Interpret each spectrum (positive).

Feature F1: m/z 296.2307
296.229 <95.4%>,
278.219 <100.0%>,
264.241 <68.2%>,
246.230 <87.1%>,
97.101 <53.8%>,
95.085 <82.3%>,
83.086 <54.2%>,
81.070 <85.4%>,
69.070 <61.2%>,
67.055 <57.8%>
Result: Tentative composition C18H31O3+. The selected precursor is its M+1 isotope peak. Observed at 8.3 min.

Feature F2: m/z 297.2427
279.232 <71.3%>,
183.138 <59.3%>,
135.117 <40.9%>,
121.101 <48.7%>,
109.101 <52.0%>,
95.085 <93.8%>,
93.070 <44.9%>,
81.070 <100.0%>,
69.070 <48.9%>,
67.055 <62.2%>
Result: A weak lead: FA 18:1;O2, C18H34O4, [M+H-H2O]+. Observed at 8.3 min.
Assigned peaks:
  67.055: C5H7+
  69.070: C5H9+
  81.070: C6H9+
  93.070: C7H9+
  95.085: C7H11+
  109.101: C8H13+ (loss of C10H20O3)
  135.117: C10H15+ (loss of C8H18O3)
  183.138: C11H19O2+ (loss of C7H14O)
  279.232: C18H31O2+ (loss of H2O)

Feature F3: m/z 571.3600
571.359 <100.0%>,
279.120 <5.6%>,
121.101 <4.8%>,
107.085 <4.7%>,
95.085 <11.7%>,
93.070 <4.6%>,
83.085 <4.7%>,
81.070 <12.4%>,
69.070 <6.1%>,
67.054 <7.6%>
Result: Tentative composition C32H52NaO7+. Observed at 8.3 min.
Assigned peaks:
  67.054: C5H7+
  69.070: C5H9+
  81.070: C6H9+
  83.085: C6H11+
  93.070: C7H9+
  95.085: C7H11+
  107.085: C8H11+
  279.120: C13H20NaO5+
  571.359: C32H52NaO7+ (precursor)

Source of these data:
Source given for the study: environmental samples
Instrument: Q Exactive
Study design: Environmental samples from many habitats (soil, sediment, water, plants, animals) contributed to the Earth Microbiome Project were profiled by untargeted LC-MS/MS. The design is a cross-habitat survey without a single intervention; blanks and QC mixes are included.
Method: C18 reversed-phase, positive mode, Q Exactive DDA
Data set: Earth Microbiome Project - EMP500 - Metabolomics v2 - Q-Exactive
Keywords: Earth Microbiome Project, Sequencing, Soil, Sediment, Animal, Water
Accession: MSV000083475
